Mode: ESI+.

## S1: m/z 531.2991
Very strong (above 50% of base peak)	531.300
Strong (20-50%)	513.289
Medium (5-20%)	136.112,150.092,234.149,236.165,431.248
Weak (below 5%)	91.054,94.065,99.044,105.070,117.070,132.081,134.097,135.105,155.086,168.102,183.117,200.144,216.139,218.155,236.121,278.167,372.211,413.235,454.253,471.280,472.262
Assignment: Mass differences fit H2O to 513.289. Low-mass fragments fit 155.086 C12H11+, 150.092 C9H12NO+, 136.112 C9H14N+, 134.097 C9H12N+, 132.081 C9H10N+, 117.070 C9H9+, 105.070 C8H9+, 99.044 C5H7O2+, 94.065 C6H8N+, 91.054 C7H7+. Ranked ion formulas (unconfirmed): C30H44ClN2O4+ (score 0.14, explains 100%). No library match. It comes off at 7.3 min.

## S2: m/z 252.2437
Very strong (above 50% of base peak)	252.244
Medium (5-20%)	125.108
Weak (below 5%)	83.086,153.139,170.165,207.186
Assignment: Tentatively 2,3-dicyclohexyl-1,1-dimethylguanidine, CN(C)C(=NC1CCCCC1)NC1CCCCC1 (C15H29N3, [M+H]+). (p = 0.51). It comes off at 7.5 min.
Ranked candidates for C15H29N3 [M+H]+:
2,3-dicyclohexyl-1,1-dimethylguanidine, CN(C)C(=NC1CCCCC1)NC1CCCCC1 (0.51)
not listed (0.49)
Peak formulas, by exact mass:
252.244: precursor
207.186: C13H23N2+ (loss of C2H7N)
170.165: C9H20N3+ (loss of C6H10)
153.139: C9H17N2+ (loss of C6H13N)
125.108: C7H13N2+
83.086: C6H11+

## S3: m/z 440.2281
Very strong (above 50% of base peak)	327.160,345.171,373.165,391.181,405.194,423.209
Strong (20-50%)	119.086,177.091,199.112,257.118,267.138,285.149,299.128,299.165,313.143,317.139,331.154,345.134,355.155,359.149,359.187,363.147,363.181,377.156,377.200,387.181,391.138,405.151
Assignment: Ion C22H34NO8+, likely [M+NH4]+ of C22H30O8; structure open. (p = 0.95). It comes off at 7.5 min.
Peak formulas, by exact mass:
387.181: C22H27O6+ (loss of 2 H2O + NH3)
373.165: C21H25O6+ (loss of CH9NO2)
363.181: C20H27O6+ (loss of C2H7NO2)
359.187: C21H27O5+ (loss of CH7NO3)
359.149: C20H23O6+ (loss of C2H11NO2)
355.155: C21H23O5+ (loss of CH11NO3)
345.171: C20H25O5+ (loss of C2H9NO3)
345.134: C19H21O6+ (loss of C3H13NO2)
331.154: C19H23O5+
327.160: C20H23O4+
313.143: C19H21O4+
299.165: C19H23O3+
199.112: C14H15O+
177.091: C11H13O2+
119.086: C9H11+

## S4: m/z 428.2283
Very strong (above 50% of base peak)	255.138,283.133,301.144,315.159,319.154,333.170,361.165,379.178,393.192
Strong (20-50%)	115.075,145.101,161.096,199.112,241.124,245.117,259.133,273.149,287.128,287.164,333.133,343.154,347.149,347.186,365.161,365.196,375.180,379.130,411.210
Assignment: Ion C21H34NO8+, likely [M+NH4]+ of C21H30O8; structure open. (p = 0.94). It comes off at 7.8 min.
Peak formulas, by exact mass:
393.192: C21H29O7+ (loss of H2O + NH3)
375.180: C21H27O6+ (loss of 2 H2O + NH3)
365.196: C20H29O6+ (loss of CH5NO2)
365.161: C19H25O7+ (loss of C2H9NO)
361.165: C20H25O6+ (loss of CH9NO2)
347.186: C20H27O5+ (loss of CH7NO3)
347.149: C19H23O6+ (loss of C2H11NO2)
343.154: C20H23O5+ (loss of CH11NO3)
333.170: C19H25O5+ (loss of C2H9NO3)
333.133: C18H21O6+ (loss of C3H13NO2)
319.154: C18H23O5+
315.159: C19H23O4+
301.144: C18H21O4+
287.164: C18H23O3+
283.133: C18H19O3+
199.112: C14H15O+
161.096: C11H13O+
145.101: C11H13+
115.075: C6H11O2+

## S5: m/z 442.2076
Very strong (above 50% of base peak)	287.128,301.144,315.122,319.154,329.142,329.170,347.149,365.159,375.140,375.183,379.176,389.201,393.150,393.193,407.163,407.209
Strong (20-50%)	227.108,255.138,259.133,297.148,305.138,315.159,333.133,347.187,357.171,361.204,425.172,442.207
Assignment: The ion is C21H32NO9+. (p = 1.00). It comes off at 7.7 min.
Peak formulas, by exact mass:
442.207: precursor
379.176: C20H27O7+ (loss of CH5NO2)
365.159: C19H25O7+ (loss of C2H7NO2)
347.187: C20H27O5+ (loss of CH5NO4)
347.149: C19H23O6+ (loss of C2H9NO3)
333.133: C18H21O6+
319.154: C18H23O5+
315.159: C19H23O4+
315.122: C18H19O5+
305.138: C17H21O5+
301.144: C18H21O4+
297.148: C19H21O3+
259.133: C16H19O3+

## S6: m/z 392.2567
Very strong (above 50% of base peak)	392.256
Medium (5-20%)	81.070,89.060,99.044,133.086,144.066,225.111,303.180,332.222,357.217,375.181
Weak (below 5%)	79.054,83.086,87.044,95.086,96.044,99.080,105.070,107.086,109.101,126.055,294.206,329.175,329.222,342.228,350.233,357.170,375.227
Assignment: Low-mass fragments fit 144.066 C6H10NO3+, 126.055 C6H8NO2+, 109.101 C8H13+, 107.086 C8H11+, 105.070 C8H9+, 99.080 C6H11O+, 99.044 C5H7O2+, 96.044 C5H6NO+, 95.086 C7H11+, 89.060 C4H9O2+, 87.044 C4H7O2+, 83.086 C6H11+, 81.070 C6H9+, 79.054 C6H7+. Possible markers: 89.060 (polyethylene glycol unit). No confident formula. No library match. It comes off at 7.7 min.

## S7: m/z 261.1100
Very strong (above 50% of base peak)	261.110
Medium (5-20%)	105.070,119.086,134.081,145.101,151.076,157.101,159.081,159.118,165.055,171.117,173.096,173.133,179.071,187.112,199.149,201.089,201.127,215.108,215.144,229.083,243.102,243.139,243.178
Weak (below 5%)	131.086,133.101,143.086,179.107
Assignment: Ion C13H18NaO4+, likely [M+Na]+ of C13H18O4; structure open. This scan alone may not settle the call. (p = 0.83). It comes off at 7.3 min.
Peak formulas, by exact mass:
261.110: precursor
229.083: C12H14NaO3+ (loss of CH4O)
201.089: C11H14NaO2+ (loss of C2H4O2)
187.112: C13H15O+ (loss of H3NaO3)
179.107: C11H15O2+ (loss of C2H3NaO2)
179.071: C10H11O3+ (loss of C3H7NaO)
173.096: C12H13O+ (loss of CH5NaO3)
165.055: C9H9O3+ (loss of C4H9NaO)
159.118: C12H15+
159.081: C11H11O+
157.101: C12H13+
151.076: C9H11O2+
145.101: C11H13+
143.086: C11H11+
133.101: C10H13+
131.086: C10H11+
119.086: C9H11+
105.070: C8H9+

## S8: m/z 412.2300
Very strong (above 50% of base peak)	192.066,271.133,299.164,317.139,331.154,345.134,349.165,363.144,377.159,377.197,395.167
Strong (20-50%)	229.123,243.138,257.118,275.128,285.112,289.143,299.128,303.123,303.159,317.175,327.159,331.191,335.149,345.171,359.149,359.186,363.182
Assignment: No confident formula. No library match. It comes off at 7.4 min.

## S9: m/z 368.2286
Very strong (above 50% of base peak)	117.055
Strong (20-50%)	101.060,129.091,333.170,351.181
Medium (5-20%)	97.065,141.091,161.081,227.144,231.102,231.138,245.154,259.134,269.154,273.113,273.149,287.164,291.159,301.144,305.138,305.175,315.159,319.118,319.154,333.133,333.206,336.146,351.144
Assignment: Ion C16H34NO8+, likely [M+NH4]+ of C16H30O8; structure open. (p = 0.88). It comes off at 7.3 min.
Peak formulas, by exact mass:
161.081: C7H13O4+
141.091: C8H13O2+
129.091: C7H13O2+
117.055: C5H9O3+
101.060: C5H9O2+
97.065: C6H9O+

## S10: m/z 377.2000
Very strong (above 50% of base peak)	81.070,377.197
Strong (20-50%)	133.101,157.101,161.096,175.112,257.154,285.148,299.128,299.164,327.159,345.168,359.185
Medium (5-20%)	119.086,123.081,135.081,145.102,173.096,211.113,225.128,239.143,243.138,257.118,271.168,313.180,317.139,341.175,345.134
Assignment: Low-mass fragments fit 157.101 C12H13+, 145.102 C11H13+, 135.081 C9H11O+, 133.101 C10H13+, 123.081 C8H11O+, 119.086 C9H11+, 81.070 C6H9+. No confident formula. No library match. It comes off at 7.8 min.

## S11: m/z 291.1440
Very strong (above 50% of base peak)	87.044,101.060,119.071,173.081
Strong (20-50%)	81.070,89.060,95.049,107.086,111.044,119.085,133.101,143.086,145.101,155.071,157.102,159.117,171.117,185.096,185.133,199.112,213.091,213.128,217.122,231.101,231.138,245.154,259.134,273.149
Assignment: Ion C13H23O7+, likely [M+H]+ of C13H22O7; structure open. (p = 0.89). It comes off at 7.5 min.
Peak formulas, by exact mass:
173.081: C8H13O4+
159.117: C12H15+
157.102: C12H13+
155.071: C8H11O3+
145.101: C11H13+
143.086: C11H11+
133.101: C10H13+
119.085: C9H11+
119.071: C5H11O3+
111.044: C6H7O2+
107.086: C8H11+
101.060: C5H9O2+
95.049: C6H7O+
89.060: C4H9O2+
87.044: C4H7O2+
81.070: C6H9+

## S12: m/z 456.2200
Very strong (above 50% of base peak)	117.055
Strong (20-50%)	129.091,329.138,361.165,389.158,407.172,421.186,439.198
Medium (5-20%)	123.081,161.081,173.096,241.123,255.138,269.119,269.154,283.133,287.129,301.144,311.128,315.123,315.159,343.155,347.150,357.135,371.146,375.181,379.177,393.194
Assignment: Low-mass fragments fit 161.081 C7H13O4+, 129.091 C7H13O2+, 123.081 C8H11O+, 117.055 C5H9O3+. No confident formula. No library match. It comes off at 7.7 min.

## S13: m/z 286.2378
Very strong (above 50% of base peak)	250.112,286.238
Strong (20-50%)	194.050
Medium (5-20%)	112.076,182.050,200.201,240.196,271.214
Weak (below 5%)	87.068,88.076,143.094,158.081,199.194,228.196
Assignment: Tentative composition C16H32NO3+. This scan alone may not settle the call. It comes off at 7.6 min.

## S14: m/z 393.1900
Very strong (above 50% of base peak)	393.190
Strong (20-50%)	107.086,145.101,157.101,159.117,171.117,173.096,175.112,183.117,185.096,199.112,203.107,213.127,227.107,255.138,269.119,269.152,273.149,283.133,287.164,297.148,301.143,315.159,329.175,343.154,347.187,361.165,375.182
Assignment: Ion C21H29O7+, likely [M+H]+ of C21H28O7; structure open. (p = 0.75). It comes off at 7.6 min.
Peak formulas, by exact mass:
393.190: precursor
375.182: C21H27O6+ (loss of H2O)
361.165: C20H25O6+ (loss of CH4O)
347.187: C20H27O5+ (loss of CH2O2)
343.154: C20H23O5+ (loss of CH6O2)
329.175: C20H25O4+ (loss of CH2O2 + H2O)
315.159: C19H23O4+ (loss of C2H6O3)
301.143: C18H21O4+ (loss of C3H8O3)
297.148: C19H21O3+ (loss of C2H8O4)
287.164: C18H23O3+
283.133: C18H19O3+
273.149: C17H21O3+
255.138: C17H19O2+
227.107: C15H15O2+
213.127: C15H17O+
203.107: C13H15O2+
199.112: C14H15O+
185.096: C13H13O+
183.117: C14H15+
175.112: C12H15O+
173.096: C12H13O+
171.117: C13H15+
159.117: C12H15+
157.101: C12H13+
145.101: C11H13+
107.086: C8H11+

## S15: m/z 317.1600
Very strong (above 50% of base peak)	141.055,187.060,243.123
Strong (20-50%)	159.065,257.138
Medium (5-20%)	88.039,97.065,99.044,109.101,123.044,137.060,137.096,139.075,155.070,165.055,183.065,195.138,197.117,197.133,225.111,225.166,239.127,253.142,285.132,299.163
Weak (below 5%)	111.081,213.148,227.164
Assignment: Ion C15H25O7+, likely [M+H]+ of C15H24O7; structure open. (p = 0.90). It comes off at 7.7 min.
Peak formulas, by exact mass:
257.138: C13H21O5+ (loss of C2H4O2)
243.123: C12H19O5+ (loss of C3H6O2)
227.164: C13H23O3+ (loss of C2H2O4)
213.148: C12H21O3+
197.117: C11H17O3+
195.138: C12H19O2+
187.060: C8H11O5+
183.065: C9H11O4+
165.055: C9H9O3+
159.065: C7H11O4+
155.070: C8H11O3+
141.055: C7H9O3+
139.075: C8H11O2+
137.096: C9H13O+
137.060: C8H9O2+
123.044: C7H7O2+
111.081: C7H11O+
109.101: C8H13+
99.044: C5H7O2+
97.065: C6H9O+

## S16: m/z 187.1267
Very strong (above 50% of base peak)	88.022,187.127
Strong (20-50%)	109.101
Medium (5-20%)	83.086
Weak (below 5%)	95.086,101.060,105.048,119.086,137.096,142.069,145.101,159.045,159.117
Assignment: Ion C9H19N2S+, likely [M+H]+ of C9H18N2S; structure open. (p = 0.78). It comes off at 7.3 min.
Ranked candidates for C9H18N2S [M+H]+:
3-cyclohexyl-1,1-dimethylthiourea, CN(C)C(=S)NC1CCCCC1 (0.38)
not listed (0.62)
Peak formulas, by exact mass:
187.127: precursor
142.069: C7H12NS+ (loss of C2H7N)
109.101: C8H13+ (loss of CH6N2S)
105.048: C3H9N2S+ (loss of C6H10)
95.086: C7H11+ (loss of C2H8N2S)
88.022: C3H6NS+ (loss of C6H13N)
83.086: C6H11+

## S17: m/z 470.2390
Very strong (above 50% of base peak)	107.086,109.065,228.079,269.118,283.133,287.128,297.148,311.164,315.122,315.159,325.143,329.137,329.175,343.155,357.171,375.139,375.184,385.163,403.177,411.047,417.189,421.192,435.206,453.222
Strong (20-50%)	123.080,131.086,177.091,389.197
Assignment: Ion C23H36NO9+, likely [M+NH4]+ of C23H32O9; structure open. (p = 0.93). It comes off at 7.7 min.
Peak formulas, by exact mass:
403.177: C22H27O7+ (loss of CH9NO2)
389.197: C22H29O6+ (loss of CH7NO3)
357.171: C21H25O5+
343.155: C20H23O5+
329.175: C20H25O4+
325.143: C20H21O4+
311.164: C20H23O3+
228.079: C14H12O3+•
177.091: C11H13O2+
131.086: C10H11+
123.080: C8H11O+
109.065: C7H9O+
107.086: C8H11+

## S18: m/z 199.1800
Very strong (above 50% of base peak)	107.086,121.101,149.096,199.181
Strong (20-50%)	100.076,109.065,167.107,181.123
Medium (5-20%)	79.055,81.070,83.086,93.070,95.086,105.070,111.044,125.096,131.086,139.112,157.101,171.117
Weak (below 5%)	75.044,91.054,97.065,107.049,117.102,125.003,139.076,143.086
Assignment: Ion C11H23N2O+, likely [M+H]+ of C11H22N2O; structure open. (p = 0.87). It comes off at 7.6 min.
Peak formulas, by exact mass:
199.181: precursor
139.112: C9H15O+ (loss of C2H8N2)
125.096: C8H13O+ (loss of C3H10N2)
121.101: C9H13+ (loss of C2H10N2O)
109.065: C7H9O+ (loss of C4H14N2)
107.086: C8H11+ (loss of C3H12N2O)
105.070: C8H9+ (loss of C3H14N2O)
100.076: C5H10NO+ (loss of C6H13N)
95.086: C7H11+
93.070: C7H9+
83.086: C6H11+
81.070: C6H9+
79.055: C6H7+

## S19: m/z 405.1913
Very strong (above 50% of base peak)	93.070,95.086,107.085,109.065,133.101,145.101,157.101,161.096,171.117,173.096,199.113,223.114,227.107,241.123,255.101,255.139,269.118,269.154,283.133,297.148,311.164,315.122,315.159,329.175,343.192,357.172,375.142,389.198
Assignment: Ion C22H29O7+, likely [M+H]+ of C22H28O7; structure open. (p = 0.83). It comes off at 7.7 min.
Peak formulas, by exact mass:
357.172: C21H25O5+ (loss of CH4O2)
343.192: C21H27O4+ (loss of CH2O3)
329.175: C20H25O4+ (loss of C2H4O3)
315.159: C19H23O4+ (loss of C3H6O3)
315.122: C18H19O5+ (loss of C4H10O2)
311.164: C20H23O3+ (loss of C2H6O4)
297.148: C19H21O3+
283.133: C18H19O3+
269.154: C18H21O2+
269.118: C17H17O3+
255.139: C17H19O2+
255.101: C16H15O3+
241.123: C16H17O2+
227.107: C15H15O2+
173.096: C12H13O+
171.117: C13H15+
161.096: C11H13O+
157.101: C12H13+
145.101: C11H13+
133.101: C10H13+
109.065: C7H9O+
107.085: C8H11+
95.086: C7H11+
93.070: C7H9+

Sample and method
Source given for the study: environmental samples
Instrument: Q Exactive
Preparation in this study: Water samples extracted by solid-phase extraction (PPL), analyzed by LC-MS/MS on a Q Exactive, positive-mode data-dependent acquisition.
Setting: coral reef, Moorea
Material: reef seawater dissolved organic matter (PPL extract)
Extract: solid-phase extraction (PPL)
Data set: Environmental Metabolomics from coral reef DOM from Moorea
